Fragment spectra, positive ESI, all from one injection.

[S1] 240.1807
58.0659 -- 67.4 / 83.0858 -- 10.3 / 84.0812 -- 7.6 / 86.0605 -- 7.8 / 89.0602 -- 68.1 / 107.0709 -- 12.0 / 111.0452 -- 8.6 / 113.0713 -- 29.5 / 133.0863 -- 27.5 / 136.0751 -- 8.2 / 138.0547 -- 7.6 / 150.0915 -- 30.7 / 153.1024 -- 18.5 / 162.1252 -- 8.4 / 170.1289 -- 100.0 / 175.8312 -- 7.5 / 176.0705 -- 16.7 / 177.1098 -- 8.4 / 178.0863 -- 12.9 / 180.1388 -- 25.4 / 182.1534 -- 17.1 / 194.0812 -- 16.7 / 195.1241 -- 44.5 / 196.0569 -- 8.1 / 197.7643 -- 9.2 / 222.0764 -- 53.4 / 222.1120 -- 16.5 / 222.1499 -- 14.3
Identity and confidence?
Best ion formula, uncertain: C10H26NO5+. This spectrum alone may not be enough to confirm it. It comes off at 1.3 min.

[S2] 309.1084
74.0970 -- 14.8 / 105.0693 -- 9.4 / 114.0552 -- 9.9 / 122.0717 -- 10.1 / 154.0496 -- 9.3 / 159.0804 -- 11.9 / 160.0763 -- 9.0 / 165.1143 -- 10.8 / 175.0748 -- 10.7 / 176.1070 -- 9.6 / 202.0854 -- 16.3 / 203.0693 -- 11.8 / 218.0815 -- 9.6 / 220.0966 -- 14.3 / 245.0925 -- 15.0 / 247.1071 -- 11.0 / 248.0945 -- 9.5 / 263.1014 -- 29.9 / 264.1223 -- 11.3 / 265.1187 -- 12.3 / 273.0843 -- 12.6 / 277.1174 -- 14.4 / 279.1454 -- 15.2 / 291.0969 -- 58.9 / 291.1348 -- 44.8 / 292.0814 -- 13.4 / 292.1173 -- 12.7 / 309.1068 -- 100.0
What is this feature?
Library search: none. No formula scored well. Neutral losses: CO2 to 265.1187, CH2O2 + H2O to 245.0925. Fragments with one fitting formula: 122.0717 C6H8N3+, 114.0552 C5H8NO2+, 74.0970 C4H12N+. It comes off at 1.3 min.

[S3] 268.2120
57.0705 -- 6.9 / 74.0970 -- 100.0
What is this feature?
Best ion formula, uncertain: C12H30NO5+. This spectrum alone may not be enough to confirm it. It comes off at 1.3 min.
Peaks: m/z 57.0705 C4H9+

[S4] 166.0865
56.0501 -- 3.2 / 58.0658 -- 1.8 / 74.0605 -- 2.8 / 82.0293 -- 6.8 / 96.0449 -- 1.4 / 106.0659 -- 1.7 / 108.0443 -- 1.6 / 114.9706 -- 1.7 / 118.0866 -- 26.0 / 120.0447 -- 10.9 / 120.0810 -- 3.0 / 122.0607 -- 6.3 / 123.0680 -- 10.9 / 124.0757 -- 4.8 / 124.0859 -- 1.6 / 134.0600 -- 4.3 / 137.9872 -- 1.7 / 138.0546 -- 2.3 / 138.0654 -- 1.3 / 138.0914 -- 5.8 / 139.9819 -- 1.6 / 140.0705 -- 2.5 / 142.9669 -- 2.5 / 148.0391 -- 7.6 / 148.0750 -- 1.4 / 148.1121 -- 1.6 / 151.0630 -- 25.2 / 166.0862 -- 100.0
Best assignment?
Ion formula C9H12NO2+; adduct and structure open. It comes off at 1.3 min.
Peaks: m/z 56.0501 C3H6N+; m/z 58.0658 C3H8N+; m/z 74.0605 C3H8NO+ loss of C6H4O; m/z 82.0293 C4H4NO+ loss of C5H8O; m/z 96.0449 C5H6NO+ loss of C4H6O; m/z 106.0659 C7H8N+ loss of C2H4O2; m/z 108.0443 C6H6NO+ loss of C3H6O; m/z 120.0447 C7H6NO+ loss of C2H6O; m/z 120.0810 C8H10N+ loss of CH2O2; m/z 122.0607 C7H8NO+ loss of C2H4O; m/z 123.0680 C7H9NO+•; m/z 124.0757 C7H10NO+ loss of C2H2O; m/z 134.0600 C8H8NO+ loss of CH4O; m/z 138.0546 C7H8NO2+ loss of C2H4; m/z 138.0914 C8H12NO+ loss of CO; m/z 140.0705 C7H10NO2+ loss of C2H2; m/z 151.0630 C8H9NO2+•; m/z 166.0862 C9H12NO2+ precursor

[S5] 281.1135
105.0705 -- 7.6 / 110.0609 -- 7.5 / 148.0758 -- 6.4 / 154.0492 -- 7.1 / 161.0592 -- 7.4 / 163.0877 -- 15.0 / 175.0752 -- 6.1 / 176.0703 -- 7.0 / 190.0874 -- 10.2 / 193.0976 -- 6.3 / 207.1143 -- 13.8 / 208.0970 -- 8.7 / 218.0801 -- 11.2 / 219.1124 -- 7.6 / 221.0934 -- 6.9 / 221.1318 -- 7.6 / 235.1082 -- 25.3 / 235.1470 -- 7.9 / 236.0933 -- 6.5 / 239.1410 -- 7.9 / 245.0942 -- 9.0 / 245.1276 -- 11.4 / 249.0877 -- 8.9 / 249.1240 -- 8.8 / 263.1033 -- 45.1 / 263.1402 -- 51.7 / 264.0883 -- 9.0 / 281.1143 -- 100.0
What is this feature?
Best ion formula, uncertain: C13H17N2O5+. It comes off at 1.3 min.
Peaks: m/z 105.0705 C8H9+; m/z 110.0609 C6H8NO+; m/z 148.0758 C9H10NO+; m/z 163.0877 C9H11N2O+; m/z 175.0752 C11H11O2+; m/z 176.0703 C10H10NO2+; m/z 190.0874 C11H12NO2+ loss of C2H5NO3; m/z 193.0976 C10H13N2O2+ loss of C3H4O3; m/z 207.1143 C11H15N2O2+ loss of C2H2O3; m/z 208.0970 C11H14NO3+ loss of C2H3NO2; m/z 221.0934 C11H13N2O3+ loss of C2H4O2; m/z 235.1082 C12H15N2O3+ loss of CH2O2; m/z 236.0933 C12H14NO4+ loss of CH3NO; m/z 249.0877 C12H13N2O4+ loss of CH4O; m/z 263.1033 C13H15N2O4+ loss of H2O; m/z 264.0883 C13H14NO5+ loss of NH3; m/z 281.1143 C13H17N2O5+ precursor

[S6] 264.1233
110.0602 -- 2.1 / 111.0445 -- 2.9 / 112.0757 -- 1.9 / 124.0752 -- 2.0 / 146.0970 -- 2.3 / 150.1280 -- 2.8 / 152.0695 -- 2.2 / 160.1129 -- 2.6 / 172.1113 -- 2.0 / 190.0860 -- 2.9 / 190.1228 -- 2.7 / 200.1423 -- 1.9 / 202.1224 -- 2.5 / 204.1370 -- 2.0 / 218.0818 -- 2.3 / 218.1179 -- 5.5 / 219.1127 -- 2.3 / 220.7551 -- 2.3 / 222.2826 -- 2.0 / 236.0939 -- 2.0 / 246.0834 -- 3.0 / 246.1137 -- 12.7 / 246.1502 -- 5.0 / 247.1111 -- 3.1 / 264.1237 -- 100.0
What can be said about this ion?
Ion C14H18NO4+, likely [M+H]+ of C14H17NO4; structure open. It comes off at 1.3 min.
Peaks: m/z 110.0602 C6H8NO+; m/z 111.0445 C6H7O2+; m/z 112.0757 C6H10NO+; m/z 124.0752 C7H10NO+; m/z 146.0970 C10H12N+; m/z 150.1280 C10H16N+; m/z 160.1129 C11H14N+; m/z 190.0860 C11H12NO2+ loss of C3H6O2; m/z 190.1228 C12H16NO+ loss of C2H2O3; m/z 202.1224 C13H16NO+ loss of CH2O3; m/z 218.0818 C12H12NO3+ loss of C2H6O; m/z 218.1179 C13H16NO2+ loss of CH2O2; m/z 246.1137 C14H16NO3+ loss of H2O; m/z 264.1237 C14H18NO4+ precursor

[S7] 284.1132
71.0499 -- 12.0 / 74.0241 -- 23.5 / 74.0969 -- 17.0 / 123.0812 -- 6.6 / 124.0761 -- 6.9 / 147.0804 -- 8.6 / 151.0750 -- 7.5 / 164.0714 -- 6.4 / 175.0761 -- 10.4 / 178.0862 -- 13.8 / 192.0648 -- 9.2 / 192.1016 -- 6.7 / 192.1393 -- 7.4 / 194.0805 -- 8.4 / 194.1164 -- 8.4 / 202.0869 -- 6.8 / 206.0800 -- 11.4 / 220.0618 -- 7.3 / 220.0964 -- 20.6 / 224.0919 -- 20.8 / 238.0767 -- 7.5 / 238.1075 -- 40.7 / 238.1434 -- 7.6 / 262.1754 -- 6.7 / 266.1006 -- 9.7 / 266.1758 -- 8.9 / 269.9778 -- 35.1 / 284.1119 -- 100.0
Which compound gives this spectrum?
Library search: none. No formula scored well. Neutral losses: CH2O2 to 238.1075, C2H4O2 to 224.0919. Fragments with one fitting formula: 124.0761 C7H10NO+, 123.0812 C8H11O+, 74.0969 C4H12N+, 74.0241 C2H4NO2+, 71.0499 C4H7O+. It comes off at 1.3 min.

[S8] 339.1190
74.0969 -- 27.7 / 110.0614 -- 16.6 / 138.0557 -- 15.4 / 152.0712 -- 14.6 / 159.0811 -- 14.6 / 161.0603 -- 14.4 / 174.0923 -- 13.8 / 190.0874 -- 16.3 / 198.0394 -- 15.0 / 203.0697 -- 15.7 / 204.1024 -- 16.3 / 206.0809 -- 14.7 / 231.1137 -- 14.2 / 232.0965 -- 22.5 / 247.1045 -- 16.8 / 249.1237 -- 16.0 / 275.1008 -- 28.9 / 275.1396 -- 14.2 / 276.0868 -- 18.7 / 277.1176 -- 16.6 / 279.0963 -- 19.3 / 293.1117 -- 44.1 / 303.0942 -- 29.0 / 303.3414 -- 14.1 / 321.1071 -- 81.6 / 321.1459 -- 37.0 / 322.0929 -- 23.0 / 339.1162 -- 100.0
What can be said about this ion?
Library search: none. No formula scored well. Neutral losses: NH3 to 322.0929. Fragments with one fitting formula: 152.0712 C8H10NO2+, 138.0557 C7H8NO2+, 74.0969 C4H12N+. It comes off at 1.4 min.

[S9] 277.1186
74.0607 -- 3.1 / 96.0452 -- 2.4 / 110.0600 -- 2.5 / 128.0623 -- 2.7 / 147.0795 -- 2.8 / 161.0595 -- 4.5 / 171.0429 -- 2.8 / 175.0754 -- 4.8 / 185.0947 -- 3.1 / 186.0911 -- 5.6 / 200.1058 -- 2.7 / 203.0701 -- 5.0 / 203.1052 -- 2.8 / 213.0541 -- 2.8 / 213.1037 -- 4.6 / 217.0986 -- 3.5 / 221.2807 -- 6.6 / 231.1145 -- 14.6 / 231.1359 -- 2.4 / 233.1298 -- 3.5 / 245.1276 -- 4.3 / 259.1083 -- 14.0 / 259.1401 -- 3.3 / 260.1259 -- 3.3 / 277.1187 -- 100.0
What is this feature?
Ion C14H17N2O4+, likely [M+H]+ of C14H16N2O4; structure open. It comes off at 1.4 min.
Peaks: m/z 74.0607 C3H8NO+; m/z 96.0452 C5H6NO+; m/z 110.0600 C6H8NO+; m/z 128.0623 C10H8+•; m/z 161.0595 C10H9O2+; m/z 175.0754 C11H11O2+; m/z 186.0911 C12H12NO+ loss of C2H5NO3; m/z 203.0701 C12H11O3+ loss of C2H6N2O; m/z 213.1037 C13H13N2O+ loss of CH2O2 + H2O; m/z 217.0986 C12H13N2O2+ loss of C2H4O2; m/z 231.1145 C13H15N2O2+ loss of CH2O2; m/z 233.1298 C13H17N2O2+ loss of CO2; m/z 259.1083 C14H15N2O3+ loss of H2O; m/z 277.1187 C14H17N2O4+ precursor

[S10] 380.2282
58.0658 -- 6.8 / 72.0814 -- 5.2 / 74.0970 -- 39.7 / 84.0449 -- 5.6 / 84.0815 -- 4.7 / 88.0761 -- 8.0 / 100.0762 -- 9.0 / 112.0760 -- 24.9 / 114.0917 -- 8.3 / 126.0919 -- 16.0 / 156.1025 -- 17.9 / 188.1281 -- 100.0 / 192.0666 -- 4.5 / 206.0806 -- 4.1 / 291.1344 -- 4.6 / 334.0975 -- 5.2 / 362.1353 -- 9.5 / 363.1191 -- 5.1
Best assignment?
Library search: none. No formula scored well. Fragments with one fitting formula: 156.1025 C8H14NO2+, 126.0919 C7H12NO+, 114.0917 C6H12NO+, 112.0760 C6H10NO+, 100.0762 C5H10NO+, 88.0761 C4H10NO+, 84.0449 C4H6NO+, 74.0970 C4H12N+, 72.0814 C4H10N+, 58.0658 C3H8N+. It comes off at 1.4 min.

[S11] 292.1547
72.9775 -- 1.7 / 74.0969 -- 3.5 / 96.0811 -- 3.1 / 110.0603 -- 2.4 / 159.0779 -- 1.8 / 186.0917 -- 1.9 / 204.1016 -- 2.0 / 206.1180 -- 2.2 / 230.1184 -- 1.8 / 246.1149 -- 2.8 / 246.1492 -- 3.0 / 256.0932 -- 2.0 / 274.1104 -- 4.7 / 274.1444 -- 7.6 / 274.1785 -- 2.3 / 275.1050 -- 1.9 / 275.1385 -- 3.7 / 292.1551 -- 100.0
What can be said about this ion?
Best ion formula, uncertain: C16H22NO4+. It comes off at 1.4 min.
Peaks: m/z 74.0969 C4H12N+; m/z 96.0811 C6H10N+; m/z 110.0603 C6H8NO+; m/z 186.0917 C12H12NO+; m/z 204.1016 C12H14NO2+ loss of C4H8O2; m/z 206.1180 C12H16NO2+ loss of C4H6O2; m/z 230.1184 C14H16NO2+ loss of C2H6O2; m/z 246.1492 C15H20NO2+ loss of CH2O2; m/z 274.1444 C16H20NO3+ loss of H2O; m/z 292.1551 C16H22NO4+ precursor
Candidates for C16H21NO4 [M+H]+, with the chance of each: CC1(C(=O)O)CCC(C(=O)Nc2ccccc2O)C1(C)C, p=26%; not listed, p=74%

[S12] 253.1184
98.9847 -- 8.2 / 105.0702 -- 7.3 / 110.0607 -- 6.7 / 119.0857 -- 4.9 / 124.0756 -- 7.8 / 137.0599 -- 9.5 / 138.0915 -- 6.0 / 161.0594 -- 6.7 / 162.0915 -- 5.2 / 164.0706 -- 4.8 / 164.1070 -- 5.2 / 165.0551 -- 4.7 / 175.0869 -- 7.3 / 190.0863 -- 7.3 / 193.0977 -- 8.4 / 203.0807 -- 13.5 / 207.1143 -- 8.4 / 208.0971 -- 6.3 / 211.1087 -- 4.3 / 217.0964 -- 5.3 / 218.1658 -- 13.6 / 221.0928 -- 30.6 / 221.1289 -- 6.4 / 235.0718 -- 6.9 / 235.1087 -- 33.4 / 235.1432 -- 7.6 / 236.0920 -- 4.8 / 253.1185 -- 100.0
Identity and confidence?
Ion C12H17N2O4+, likely [M+H]+ of C12H16N2O4; structure open. It comes off at 1.4 min.
Peaks: m/z 105.0702 C8H9+; m/z 110.0607 C6H8NO+; m/z 119.0857 C9H11+; m/z 124.0756 C7H10NO+; m/z 137.0599 C8H9O2+; m/z 138.0915 C8H12NO+; m/z 161.0594 C10H9O2+ loss of C2H8N2O2; m/z 162.0915 C10H12NO+ loss of C2H5NO3; m/z 164.0706 C9H10NO2+ loss of C3H7NO2; m/z 164.1070 C10H14NO+ loss of C2H3NO3; m/z 165.0551 C9H9O3+ loss of C3H8N2O; m/z 175.0869 C10H11N2O+ loss of C2H6O3; m/z 190.0863 C11H12NO2+ loss of CH5NO2; m/z 193.0977 C10H13N2O2+ loss of C2H4O2; m/z 207.1143 C11H15N2O2+ loss of CH2O2; m/z 208.0971 C11H14NO3+ loss of CH3NO; m/z 211.1087 C10H15N2O3+ loss of C2H2O; m/z 221.0928 C11H13N2O3+ loss of CH4O; m/z 235.1087 C12H15N2O3+ loss of H2O; m/z 236.0920 C12H14NO4+ loss of NH3; m/z 253.1185 C12H17N2O4+ precursor

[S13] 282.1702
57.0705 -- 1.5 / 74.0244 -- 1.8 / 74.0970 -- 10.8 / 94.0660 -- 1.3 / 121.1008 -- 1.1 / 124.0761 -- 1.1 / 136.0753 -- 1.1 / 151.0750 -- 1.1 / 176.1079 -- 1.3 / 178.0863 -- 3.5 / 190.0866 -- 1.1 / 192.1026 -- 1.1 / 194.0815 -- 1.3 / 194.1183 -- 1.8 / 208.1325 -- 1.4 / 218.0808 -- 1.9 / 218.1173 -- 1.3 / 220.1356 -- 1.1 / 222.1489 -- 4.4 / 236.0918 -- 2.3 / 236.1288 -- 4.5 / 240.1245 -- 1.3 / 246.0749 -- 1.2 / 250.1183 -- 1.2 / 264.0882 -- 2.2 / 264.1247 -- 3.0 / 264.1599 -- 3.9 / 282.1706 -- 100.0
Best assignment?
Ion C15H24NO4+, likely [M+H]+ of C15H23NO4; structure open. It comes off at 1.4 min.
Peaks: m/z 57.0705 C4H9+; m/z 74.0244 C2H4NO2+; m/z 74.0970 C4H12N+; m/z 94.0660 C6H8N+; m/z 121.1008 C9H13+; m/z 124.0761 C7H10NO+; m/z 136.0753 C8H10NO+; m/z 151.0750 C9H11O2+; m/z 176.1079 C11H14NO+; m/z 178.0863 C10H12NO2+; m/z 192.1026 C11H14NO2+ loss of C4H10O2; m/z 194.0815 C10H12NO3+ loss of C5H12O; m/z 194.1183 C11H16NO2+ loss of C4H8O2; m/z 222.1489 C13H20NO2+ loss of C2H4O2; m/z 236.1288 C13H18NO3+ loss of C2H6O; m/z 240.1245 C12H18NO4+ loss of C3H6; m/z 264.1599 C15H22NO3+ loss of H2O; m/z 282.1706 C15H24NO4+ precursor

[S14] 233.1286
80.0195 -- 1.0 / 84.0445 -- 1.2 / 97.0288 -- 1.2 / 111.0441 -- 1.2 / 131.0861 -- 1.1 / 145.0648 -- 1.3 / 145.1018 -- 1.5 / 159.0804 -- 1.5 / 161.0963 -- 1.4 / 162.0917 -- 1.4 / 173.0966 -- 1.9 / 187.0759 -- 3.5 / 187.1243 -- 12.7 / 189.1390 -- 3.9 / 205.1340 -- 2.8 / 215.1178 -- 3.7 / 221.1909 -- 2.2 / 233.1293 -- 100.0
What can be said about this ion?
Ion C13H17N2O2+, likely [M+H]+ of C13H16N2O2; structure open. It comes off at 1.4 min.
Peaks: m/z 84.0445 C4H6NO+; m/z 97.0288 C5H5O2+; m/z 111.0441 C6H7O2+; m/z 131.0861 C10H11+; m/z 145.0648 C10H9O+ loss of C3H8N2O; m/z 145.1018 C11H13+ loss of C2H4N2O2; m/z 159.0804 C11H11O+ loss of C2H6N2O; m/z 161.0963 C11H13O+ loss of C2H4N2O; m/z 162.0917 C10H12NO+ loss of C3H5NO; m/z 173.0966 C12H13O+ loss of CH4N2O; m/z 187.0759 C12H11O2+ loss of CH6N2; m/z 187.1243 C12H15N2+ loss of CH2O2; m/z 189.1390 C12H17N2+ loss of CO2; m/z 205.1340 C12H17N2O+ loss of CO; m/z 215.1178 C13H15N2O+ loss of H2O; m/z 233.1293 C13H17N2O2+ precursor

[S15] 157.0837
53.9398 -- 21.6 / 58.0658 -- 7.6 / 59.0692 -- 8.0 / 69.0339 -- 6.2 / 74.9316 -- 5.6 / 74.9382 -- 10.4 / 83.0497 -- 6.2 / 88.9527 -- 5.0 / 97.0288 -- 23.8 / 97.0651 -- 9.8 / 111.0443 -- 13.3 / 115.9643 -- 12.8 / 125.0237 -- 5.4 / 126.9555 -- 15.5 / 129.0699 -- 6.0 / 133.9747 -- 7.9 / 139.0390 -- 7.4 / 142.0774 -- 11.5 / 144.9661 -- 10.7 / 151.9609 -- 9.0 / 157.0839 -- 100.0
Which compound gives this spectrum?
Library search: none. No formula scored well. Fragments with one fitting formula: 111.0443 C6H7O2+, 97.0288 C5H5O2+, 83.0497 C5H7O+. It comes off at 1.5 min.

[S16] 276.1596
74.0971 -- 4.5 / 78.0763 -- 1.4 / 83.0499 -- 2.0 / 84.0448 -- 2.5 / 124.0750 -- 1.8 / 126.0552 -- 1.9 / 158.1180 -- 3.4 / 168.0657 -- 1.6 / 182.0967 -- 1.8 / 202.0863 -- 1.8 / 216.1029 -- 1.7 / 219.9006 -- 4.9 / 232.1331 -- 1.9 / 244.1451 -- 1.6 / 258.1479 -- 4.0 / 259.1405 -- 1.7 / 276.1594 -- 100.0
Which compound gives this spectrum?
Best ion formula, uncertain: C16H22NO3+. It comes off at 1.5 min.
Peaks: m/z 74.0971 C4H12N+; m/z 83.0499 C5H7O+; m/z 84.0448 C4H6NO+; m/z 126.0552 C6H8NO2+; m/z 158.1180 C8H16NO2+; m/z 168.0657 C8H10NO3+; m/z 182.0967 C13H12N+ loss of C3H10O3; m/z 202.0863 C12H12NO2+ loss of C4H10O; m/z 216.1029 C13H14NO2+ loss of C3H8O; m/z 232.1331 C14H18NO2+ loss of C2H4O; m/z 276.1594 C16H22NO3+ precursor

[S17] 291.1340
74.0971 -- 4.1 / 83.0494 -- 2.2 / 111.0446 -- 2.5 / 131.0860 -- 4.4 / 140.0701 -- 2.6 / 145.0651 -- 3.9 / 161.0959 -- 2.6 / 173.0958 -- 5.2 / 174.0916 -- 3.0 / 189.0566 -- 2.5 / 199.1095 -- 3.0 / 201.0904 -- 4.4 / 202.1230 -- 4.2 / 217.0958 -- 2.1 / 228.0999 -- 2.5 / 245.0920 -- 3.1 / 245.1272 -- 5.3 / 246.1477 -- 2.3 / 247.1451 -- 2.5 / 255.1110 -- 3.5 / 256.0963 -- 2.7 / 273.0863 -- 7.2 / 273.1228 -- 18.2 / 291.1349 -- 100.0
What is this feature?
Best ion formula, uncertain: C15H19N2O4+. It comes off at 1.5 min.

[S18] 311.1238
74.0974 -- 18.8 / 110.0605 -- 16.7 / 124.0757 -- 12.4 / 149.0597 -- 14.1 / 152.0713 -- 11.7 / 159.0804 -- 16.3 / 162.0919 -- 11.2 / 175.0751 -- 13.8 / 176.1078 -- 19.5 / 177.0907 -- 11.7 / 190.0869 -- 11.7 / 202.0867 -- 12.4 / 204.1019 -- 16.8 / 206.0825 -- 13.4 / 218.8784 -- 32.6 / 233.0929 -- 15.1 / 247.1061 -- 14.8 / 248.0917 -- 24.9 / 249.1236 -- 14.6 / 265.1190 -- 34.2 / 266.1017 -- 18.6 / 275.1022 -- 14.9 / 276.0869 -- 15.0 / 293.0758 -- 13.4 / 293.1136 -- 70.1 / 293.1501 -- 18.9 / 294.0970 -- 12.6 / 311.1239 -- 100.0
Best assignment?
Ion C14H19N2O6+, likely [M+H]+ of C14H18N2O6; structure open. It comes off at 1.5 min.
Peaks: m/z 74.0974 C4H12N+; m/z 110.0605 C6H8NO+; m/z 124.0757 C7H10NO+; m/z 149.0597 C9H9O2+; m/z 152.0713 C8H10NO2+; m/z 159.0804 C11H11O+; m/z 162.0919 C10H12NO+; m/z 175.0751 C11H11O2+; m/z 176.1078 C11H14NO+; m/z 177.0907 C11H13O2+; m/z 190.0869 C11H12NO2+; m/z 202.0867 C12H12NO2+; m/z 204.1019 C12H14NO2+; m/z 206.0825 C11H12NO3+; m/z 233.0929 C12H13N2O3+ loss of C2H6O3; m/z 248.0917 C13H14NO4+ loss of CH5NO2; m/z 249.1236 C13H17N2O3+ loss of CH2O3; m/z 265.1190 C13H17N2O4+ loss of CH2O2; m/z 276.0869 C14H14NO5+ loss of H2O + NH3; m/z 293.1136 C14H17N2O5+ loss of H2O; m/z 311.1239 C14H19N2O6+ precursor

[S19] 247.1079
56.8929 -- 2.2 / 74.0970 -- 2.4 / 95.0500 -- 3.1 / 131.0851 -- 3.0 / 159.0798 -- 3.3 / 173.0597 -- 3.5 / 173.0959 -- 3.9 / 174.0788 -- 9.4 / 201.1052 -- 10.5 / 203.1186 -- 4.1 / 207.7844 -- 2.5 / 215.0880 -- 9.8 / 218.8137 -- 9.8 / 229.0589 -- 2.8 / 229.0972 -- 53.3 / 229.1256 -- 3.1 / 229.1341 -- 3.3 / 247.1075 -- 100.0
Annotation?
Ion C13H15N2O3+, likely [M+H]+ of C13H14N2O3; structure open. A better scan would help confirm this. It comes off at 1.5 min.
Peaks: m/z 95.0500 C6H7O+; m/z 131.0851 C10H11+; m/z 173.0597 C11H9O2+ loss of C2H6N2O; m/z 173.0959 C12H13O+ loss of CH2N2O2; m/z 174.0788 C10H10N2O+•; m/z 203.1186 C12H15N2O+ loss of CO2; m/z 229.0972 C13H13N2O2+ loss of H2O; m/z 247.1075 C13H15N2O3+ precursor

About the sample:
Source given for the study: environmental samples
MS platform: Q Exactive HF
Preparation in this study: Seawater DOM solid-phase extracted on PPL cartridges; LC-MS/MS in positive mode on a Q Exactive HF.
This injection: extract: PPL solid-phase extraction; setting: ocean cast 12; material: seawater dissolved organic matter; method: LC-MS/MS positive mode, Q Exactive HF
Dataset: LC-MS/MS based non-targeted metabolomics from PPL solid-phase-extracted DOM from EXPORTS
